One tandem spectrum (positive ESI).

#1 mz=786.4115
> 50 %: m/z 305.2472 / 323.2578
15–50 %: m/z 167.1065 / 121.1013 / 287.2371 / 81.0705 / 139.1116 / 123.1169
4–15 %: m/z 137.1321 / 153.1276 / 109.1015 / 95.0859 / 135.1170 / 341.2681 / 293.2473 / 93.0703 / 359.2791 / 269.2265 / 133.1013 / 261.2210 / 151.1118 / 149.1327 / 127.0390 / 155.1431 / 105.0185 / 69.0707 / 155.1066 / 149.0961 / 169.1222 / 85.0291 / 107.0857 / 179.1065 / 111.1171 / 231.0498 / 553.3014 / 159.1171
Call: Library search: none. No formula scored well. Fragments with one fitting formula: 169.1222 C10H17O2+, 155.1431 C10H19O+, 155.1066 C9H15O2+, 153.1276 C10H17O+, 151.1118 C10H15O+, 149.1327 C11H17+, 149.0961 C10H13O+, 139.1116 C9H15O+, 137.1321 C10H17+, 135.1170 C10H15+, 133.1013 C10H13+, 127.0390 C6H7O3+, 123.1169 C9H15+, 121.1013 C9H13+, 111.1171 C8H15+, 109.1015 C8H13+, 107.0857 C8H11+, 105.0185 C3H5O4+, 95.0859 C7H11+, 93.0703 C7H9+, 81.0705 C6H9+. tR 5.2 min.

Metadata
Organism: Arisaema triphyllum
MS platform: Orbitrap Fusion
Study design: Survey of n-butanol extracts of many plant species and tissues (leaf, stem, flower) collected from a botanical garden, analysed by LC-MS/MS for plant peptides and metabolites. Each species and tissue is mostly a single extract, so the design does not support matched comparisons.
Setting: botanical garden, adult live plants
Material: leaf
Project: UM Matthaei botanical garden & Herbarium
Tags: Plant peptides
MassIVE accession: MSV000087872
